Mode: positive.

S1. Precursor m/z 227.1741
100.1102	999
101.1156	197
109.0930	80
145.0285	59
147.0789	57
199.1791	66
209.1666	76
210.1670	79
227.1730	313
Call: Tentative composition C12H23N2O2+. This scan alone may not settle the call. Some main peaks are unassigned, so the spectrum may be mixed. It comes off at 1.3 min.

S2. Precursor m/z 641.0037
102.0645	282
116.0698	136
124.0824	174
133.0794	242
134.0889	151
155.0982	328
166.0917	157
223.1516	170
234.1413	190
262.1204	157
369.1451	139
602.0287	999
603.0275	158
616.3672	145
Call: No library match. No confident formula. Low-mass fragments fit 116.0698 C5H10NO2+. It comes off at 4.8 min.

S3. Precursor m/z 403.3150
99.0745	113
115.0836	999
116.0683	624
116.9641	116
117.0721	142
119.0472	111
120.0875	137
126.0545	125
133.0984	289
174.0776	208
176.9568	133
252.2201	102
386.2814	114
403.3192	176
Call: Tentative composition C21H43N2O5+. It comes off at 5.2 min.

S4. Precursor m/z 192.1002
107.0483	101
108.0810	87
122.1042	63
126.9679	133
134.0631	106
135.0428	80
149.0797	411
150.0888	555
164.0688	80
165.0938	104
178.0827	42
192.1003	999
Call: Composition C11H14NO2+; not identified further. This scan alone may not settle the call. Some main peaks are unassigned, so the spectrum may be mixed. It comes off at 2.4 min.

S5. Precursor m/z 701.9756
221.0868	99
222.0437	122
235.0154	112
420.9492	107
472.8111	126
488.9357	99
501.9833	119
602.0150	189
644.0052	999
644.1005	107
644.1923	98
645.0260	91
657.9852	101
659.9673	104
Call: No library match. No confident formula. Neutral losses: C2H2O to 659.9673, CO2 to 657.9852. It comes off at 2.5 min.

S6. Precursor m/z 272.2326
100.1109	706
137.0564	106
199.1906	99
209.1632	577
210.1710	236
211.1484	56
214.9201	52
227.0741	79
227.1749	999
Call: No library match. Formula candidates: C14H30N3O2+ 0.51. Top candidate: [M+H]+ of C14H29N3O2. Under C14H30N3O2+: fragment formulas: 227.1749 C12H23N2O2+, 209.1632 C12H21N2O+, 100.1109 C6H14N+. Neutral losses: C2H7N to 227.1749. It comes off at 1.3 min.

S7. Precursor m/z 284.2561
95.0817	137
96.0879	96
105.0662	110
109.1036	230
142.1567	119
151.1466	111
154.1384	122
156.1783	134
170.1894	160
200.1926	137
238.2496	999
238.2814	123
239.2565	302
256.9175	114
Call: Tentative composition C17H34NO2+. This scan alone may not settle the call. Some main peaks are unassigned, so the spectrum may be mixed. It comes off at 5.4 min.

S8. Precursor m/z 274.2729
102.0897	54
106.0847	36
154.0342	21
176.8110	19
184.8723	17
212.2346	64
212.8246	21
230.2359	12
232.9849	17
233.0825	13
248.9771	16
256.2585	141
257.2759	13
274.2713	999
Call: Tentative composition C16H36NO2+. This scan alone may not settle the call. It comes off at 4.9 min.

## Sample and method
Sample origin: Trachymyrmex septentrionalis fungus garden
Mass spectrometer: maXis
This injection: method: reverse phase C18, ESI positive, maXis Q-TOF; extract: dichloromethane-methanol 2:1; material: fungus garden; latitude and longitude as deposited: 34.92 N, 79.35 W
Project: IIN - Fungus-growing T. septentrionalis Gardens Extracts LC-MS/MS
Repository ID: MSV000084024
